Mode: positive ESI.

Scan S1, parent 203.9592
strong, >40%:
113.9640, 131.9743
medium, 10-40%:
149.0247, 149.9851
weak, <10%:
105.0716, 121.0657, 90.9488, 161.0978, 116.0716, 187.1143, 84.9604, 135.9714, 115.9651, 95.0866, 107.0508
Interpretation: Likely inorganic or metal-containing ion. (p = 0.80). It comes off at 0.1 min.

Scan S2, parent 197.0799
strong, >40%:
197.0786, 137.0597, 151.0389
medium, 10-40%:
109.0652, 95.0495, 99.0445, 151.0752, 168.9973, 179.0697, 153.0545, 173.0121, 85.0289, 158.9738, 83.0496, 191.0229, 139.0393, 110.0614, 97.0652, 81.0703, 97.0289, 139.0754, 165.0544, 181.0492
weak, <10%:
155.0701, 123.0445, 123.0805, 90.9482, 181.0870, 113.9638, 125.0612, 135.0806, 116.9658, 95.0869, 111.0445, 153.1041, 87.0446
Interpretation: Mass differences fit H2O to 179.0697, CH2O2 to 151.0752, C2H6O to 151.0389, C2H4O2 to 137.0597. Candidate ion formulas, none certain: C10H13O4+ (78% of fragment height). The first would be C10H12O4 as [M+H]+. If C10H13O4+: fragments: 181.0492 C9H9O4+, 179.0697 C10H11O3+, 165.0544 C9H9O3+, 155.0701 C8H11O3+, 153.0545 C8H9O3+, 151.0752 C9H11O2+, 151.0389 C8H7O3+, 139.0754 C8H11O2+, 139.0393 C7H7O3+, 137.0597 C8H9O2+, 123.0445 C7H7O2+, 111.0445 C6H7O2+, 109.0652 C7H9O+, 99.0445 C5H7O2+, 97.0652 C6H9O+, 97.0289 C5H5O2+, 95.0495 C6H7O+, 87.0446 C4H7O2+, 85.0289 C4H5O2+, 83.0496 C5H7O+, 81.0703 C6H9+. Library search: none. It comes off at 0.5 min.

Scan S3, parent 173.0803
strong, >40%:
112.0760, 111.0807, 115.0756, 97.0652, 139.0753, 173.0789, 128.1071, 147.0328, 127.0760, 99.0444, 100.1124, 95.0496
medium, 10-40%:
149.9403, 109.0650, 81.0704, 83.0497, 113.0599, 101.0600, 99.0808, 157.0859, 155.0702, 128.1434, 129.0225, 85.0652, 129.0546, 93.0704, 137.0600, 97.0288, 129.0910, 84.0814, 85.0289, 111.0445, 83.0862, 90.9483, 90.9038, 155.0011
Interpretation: Mass differences fit CH2O2 to 127.0760, C2H4O2 to 113.0599, CH2O2 + H2O to 109.0650, C2H2O3 to 99.0808. By mass alone: 129.0910 C7H13O2+, 129.0546 C6H9O3+, 127.0760 C7H11O2+, 115.0756 C6H11O2+, 113.0599 C6H9O2+, 112.0760 C6H10NO+, 111.0807 C7H11O+, 111.0445 C6H7O2+, 109.0650 C7H9O+, 101.0600 C5H9O2+, 99.0808 C6H11O+, 99.0444 C5H7O2+, 97.0652 C6H9O+, 97.0288 C5H5O2+, 95.0496 C6H7O+, 93.0704 C7H9+, 85.0652 C5H9O+, 85.0289 C4H5O2+, 83.0862 C6H11+, 83.0497 C5H7O+, 81.0704 C6H9+. No formula scored well. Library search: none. It comes off at 0.5 min.

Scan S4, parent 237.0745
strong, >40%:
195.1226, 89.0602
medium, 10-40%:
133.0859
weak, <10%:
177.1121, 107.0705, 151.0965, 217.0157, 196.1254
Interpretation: By mass alone: 107.0705 C4H11O3+, 89.0602 C4H9O2+. Commonly read as 89.0602 (polyethylene glycol unit), though other structures fit. No formula scored well. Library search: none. It comes off at 0.6 min.

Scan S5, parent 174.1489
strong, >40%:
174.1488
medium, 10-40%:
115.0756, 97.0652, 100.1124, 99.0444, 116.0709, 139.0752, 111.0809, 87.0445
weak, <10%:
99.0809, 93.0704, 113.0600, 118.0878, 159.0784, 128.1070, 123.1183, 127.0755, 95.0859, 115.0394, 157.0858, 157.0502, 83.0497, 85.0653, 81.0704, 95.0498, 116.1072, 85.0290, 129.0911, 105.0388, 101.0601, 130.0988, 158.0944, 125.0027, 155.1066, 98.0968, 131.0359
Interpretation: Likely formula C9H19NO2 ([M+H]+, ion C9H20NO2+). (p = 0.76). It comes off at 0.7 min.
Peak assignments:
- m/z 81.0704 C6H9+ (loss of C3H11NO2)
- m/z 83.0497 C5H7O+ (loss of C4H13NO)
- m/z 85.0290 C4H5O2+ (loss of C5H15N)
- m/z 85.0653 C5H9O+ (loss of C4H11NO)
- m/z 87.0445 C4H7O2+ (loss of C5H13N)
- m/z 93.0704 C7H9+ (loss of C2H11NO2)
- m/z 95.0498 C6H7O+ (loss of C3H13NO)
- m/z 95.0859 C7H11+ (loss of C2H9NO2)
- m/z 97.0652 C6H9O+ (loss of C3H11NO)
- m/z 98.0968 C6H12N+ (loss of C3H8O2)
- m/z 99.0809 C6H11O+ (loss of C3H9NO)
- m/z 100.1124 C6H14N+ (loss of C3H6O2)
- m/z 101.0601 C5H9O2+ (loss of C4H11N)
- m/z 111.0809 C7H11O+ (loss of C2H9NO)
- m/z 115.0756 C6H11O2+ (loss of C3H9N)
- m/z 116.0709 C5H10NO2+ (loss of C4H10)
- m/z 116.1072 C6H14NO+ (loss of C3H6O)
- m/z 128.1070 C7H14NO+ (loss of C2H6O)
- m/z 129.0911 C7H13O2+ (loss of C2H7N)
- m/z 174.1488 precursor

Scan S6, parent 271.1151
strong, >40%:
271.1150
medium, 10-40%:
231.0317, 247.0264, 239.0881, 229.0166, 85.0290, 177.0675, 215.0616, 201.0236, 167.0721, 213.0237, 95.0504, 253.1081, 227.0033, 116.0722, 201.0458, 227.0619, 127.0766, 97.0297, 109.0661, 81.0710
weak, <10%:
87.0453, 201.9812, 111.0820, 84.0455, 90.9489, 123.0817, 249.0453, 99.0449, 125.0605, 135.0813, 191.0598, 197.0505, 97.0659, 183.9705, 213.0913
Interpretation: By mass alone: 99.0449 C5H7O2+, 85.0290 C4H5O2+. No formula scored well. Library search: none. It comes off at 0.7 min.

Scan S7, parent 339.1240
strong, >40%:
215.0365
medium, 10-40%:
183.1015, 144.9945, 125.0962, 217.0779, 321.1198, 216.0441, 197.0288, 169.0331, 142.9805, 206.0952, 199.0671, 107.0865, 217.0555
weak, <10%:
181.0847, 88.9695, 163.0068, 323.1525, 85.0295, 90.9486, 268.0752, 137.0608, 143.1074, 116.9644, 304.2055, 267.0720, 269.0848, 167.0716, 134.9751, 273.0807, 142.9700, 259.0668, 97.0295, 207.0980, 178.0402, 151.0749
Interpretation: By mass alone: 143.1074 C8H15O2+. No formula scored well. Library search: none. It comes off at 1.0 min.

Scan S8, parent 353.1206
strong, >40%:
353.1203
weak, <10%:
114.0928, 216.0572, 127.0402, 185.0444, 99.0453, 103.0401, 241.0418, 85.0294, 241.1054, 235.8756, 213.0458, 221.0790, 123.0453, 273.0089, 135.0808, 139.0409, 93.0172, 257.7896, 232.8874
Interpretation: Best ion formula, uncertain: C15H22NaO8+. Another ion of the same compound would help confirm this. It comes off at 1.1 min.

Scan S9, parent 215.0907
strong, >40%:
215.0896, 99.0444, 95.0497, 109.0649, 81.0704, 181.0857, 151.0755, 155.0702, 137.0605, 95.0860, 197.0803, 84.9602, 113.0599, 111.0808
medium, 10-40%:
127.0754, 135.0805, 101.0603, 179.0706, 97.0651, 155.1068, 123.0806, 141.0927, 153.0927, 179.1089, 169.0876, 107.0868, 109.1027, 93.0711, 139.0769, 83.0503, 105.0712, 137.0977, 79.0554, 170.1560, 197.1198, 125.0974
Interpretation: Mass differences fit H2O to 197.0803, 2 H2O to 179.0706, C2H4O2 to 155.0702, CH2O2 + H2O to 151.0755. Candidate ion formulas, none certain: C10H15O5+ (95% of fragment height). The first would be C10H14O5 as [M+H]+. If C10H15O5+: assigned ions: 197.0803 C10H13O4+, 179.0706 C10H11O3+, 155.0702 C8H11O3+, 151.0755 C9H11O2+, 137.0605 C8H9O2+, 127.0754 C7H11O2+, 113.0599 C6H9O2+, 111.0808 C7H11O+, 109.0649 C7H9O+, 101.0603 C5H9O2+, 99.0444 C5H7O2+, 97.0651 C6H9O+, 95.0860 C7H11+, 95.0497 C6H7O+, 81.0704 C6H9+. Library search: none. It comes off at 1.2 min.

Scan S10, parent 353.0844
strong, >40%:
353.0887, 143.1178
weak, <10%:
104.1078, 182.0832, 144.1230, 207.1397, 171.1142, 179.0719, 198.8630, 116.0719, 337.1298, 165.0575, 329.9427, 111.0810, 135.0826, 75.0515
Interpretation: By mass alone: 111.0810 C7H11O+, 104.1078 C5H14NO+. Commonly read as 104.1078 (choline), though other structures fit. No formula scored well. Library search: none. It comes off at 1.3 min.

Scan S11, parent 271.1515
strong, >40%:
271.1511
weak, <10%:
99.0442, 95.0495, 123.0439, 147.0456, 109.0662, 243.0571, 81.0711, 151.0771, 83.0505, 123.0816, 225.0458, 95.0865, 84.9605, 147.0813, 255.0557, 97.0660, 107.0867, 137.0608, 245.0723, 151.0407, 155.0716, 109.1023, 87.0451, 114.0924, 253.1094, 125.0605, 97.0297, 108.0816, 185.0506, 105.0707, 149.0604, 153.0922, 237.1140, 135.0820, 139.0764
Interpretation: By mass alone: 105.0707 C8H9+. No formula scored well. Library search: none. It comes off at 1.3 min.

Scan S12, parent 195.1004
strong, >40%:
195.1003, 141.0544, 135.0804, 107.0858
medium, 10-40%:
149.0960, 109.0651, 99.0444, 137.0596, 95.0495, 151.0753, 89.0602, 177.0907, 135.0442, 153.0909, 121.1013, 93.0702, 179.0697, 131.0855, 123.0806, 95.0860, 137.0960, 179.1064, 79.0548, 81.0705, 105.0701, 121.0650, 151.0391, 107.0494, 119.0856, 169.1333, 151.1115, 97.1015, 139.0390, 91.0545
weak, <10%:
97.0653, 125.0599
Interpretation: Mass differences fit H2O to 177.0907, C2H2O to 153.0909, CO2 to 151.1115, CH2O2 + H2O to 131.0855. By mass alone: 139.0390 C7H7O3+, 131.0855 C10H11+, 125.0599 C7H9O2+, 121.0650 C8H9O+, 119.0856 C9H11+, 109.0651 C7H9O+, 107.0858 C8H11+, 107.0494 C7H7O+, 105.0701 C8H9+, 99.0444 C5H7O2+, 97.1015 C7H13+, 97.0653 C6H9O+, 95.0860 C7H11+, 95.0495 C6H7O+, 93.0702 C7H9+, 91.0545 C7H7+, 89.0602 C4H9O2+, 81.0705 C6H9+, 79.0548 C6H7+. Commonly read as 91.0545 (benzyl or tropylium), 89.0602 (polyethylene glycol unit), though other structures fit. No formula scored well. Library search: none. It comes off at 1.5 min.

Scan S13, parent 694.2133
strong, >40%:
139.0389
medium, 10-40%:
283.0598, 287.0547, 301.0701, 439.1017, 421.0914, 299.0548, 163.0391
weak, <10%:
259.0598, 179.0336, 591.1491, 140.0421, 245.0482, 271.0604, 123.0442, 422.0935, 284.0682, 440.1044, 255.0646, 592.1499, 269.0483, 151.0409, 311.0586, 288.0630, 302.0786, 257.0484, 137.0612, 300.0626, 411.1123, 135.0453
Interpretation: By mass alone: 123.0442 C7H7O2+. Candidate ion formulas, none certain: C35H36NO14+ (93% of fragment height). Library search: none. It comes off at 1.6 min.

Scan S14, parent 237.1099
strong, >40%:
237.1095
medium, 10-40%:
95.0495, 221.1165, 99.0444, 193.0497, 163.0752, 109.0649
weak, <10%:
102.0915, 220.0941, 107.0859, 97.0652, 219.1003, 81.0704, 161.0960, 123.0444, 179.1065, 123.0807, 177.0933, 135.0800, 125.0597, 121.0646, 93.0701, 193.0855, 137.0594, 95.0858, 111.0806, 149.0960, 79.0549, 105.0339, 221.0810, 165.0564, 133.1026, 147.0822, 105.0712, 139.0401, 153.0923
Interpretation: Best ion formula, uncertain: C11H18NaO4+. The call may need more than this one scan. (p = 0.67). It comes off at 1.7 min.
Peak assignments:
- m/z 79.0549 C6H7+
- m/z 81.0704 C6H9+
- m/z 93.0701 C7H9+
- m/z 95.0495 C6H7O+
- m/z 95.0858 C7H11+
- m/z 97.0652 C6H9O+
- m/z 99.0444 C5H7O2+
- m/z 105.0339 C7H5O+
- m/z 107.0859 C8H11+
- m/z 109.0649 C7H9O+
- m/z 111.0806 C7H11O+
- m/z 121.0646 C8H9O+
- m/z 123.0444 C7H7O2+
- m/z 125.0597 C7H9O2+
- m/z 137.0594 C8H9O2+
- m/z 161.0960 C11H13O+ (loss of H5NaO3)
- m/z 163.0752 C10H11O2+ (loss of CH7NaO2)
- m/z 179.1065 C11H15O2+ (loss of H3NaO2)
- m/z 219.1003 C11H16NaO3+ (loss of H2O)
- m/z 237.1095 precursor

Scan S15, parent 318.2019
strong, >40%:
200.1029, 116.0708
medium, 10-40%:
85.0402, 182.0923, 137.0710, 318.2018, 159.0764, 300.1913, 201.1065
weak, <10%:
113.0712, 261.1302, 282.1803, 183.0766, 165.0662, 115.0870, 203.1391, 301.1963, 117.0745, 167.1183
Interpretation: Best ion formula, uncertain: C14H28N3O5+. (p = 0.61). It comes off at 1.7 min.
Peak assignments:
- m/z 85.0402 C3H5N2O+
- m/z 113.0712 C5H9N2O+
- m/z 116.0708 C5H10NO2+
- m/z 137.0710 C7H9N2O+
- m/z 159.0764 C6H11N2O3+
- m/z 200.1029 C8H14N3O3+
- m/z 282.1803 C14H24N3O3+ (loss of 2 H2O)
- m/z 300.1913 C14H26N3O4+ (loss of H2O)
- m/z 318.2018 precursor

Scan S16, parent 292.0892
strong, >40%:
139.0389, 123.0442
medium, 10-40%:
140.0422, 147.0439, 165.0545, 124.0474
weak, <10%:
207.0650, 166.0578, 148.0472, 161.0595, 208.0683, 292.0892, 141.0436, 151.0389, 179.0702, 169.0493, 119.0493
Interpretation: [M+H]+ of C15H14O6; best candidate, uncertain: epicatechin, Oc1cc(O)c2c(c1)OC(c1ccc(O)c(O)c1)C(O)C2. Class: Flavonoids. The selected precursor is its M+1 isotope peak. (p = 0.69). It comes off at 1.8 min.

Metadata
Source given for the study: environmental samples
MS platform: Q-Exactive
Preparation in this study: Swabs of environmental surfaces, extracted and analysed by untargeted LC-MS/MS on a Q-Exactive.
Material: environmental swab
Setting: human habitat
Data set: MS Human Habitat Group 2
MassIVE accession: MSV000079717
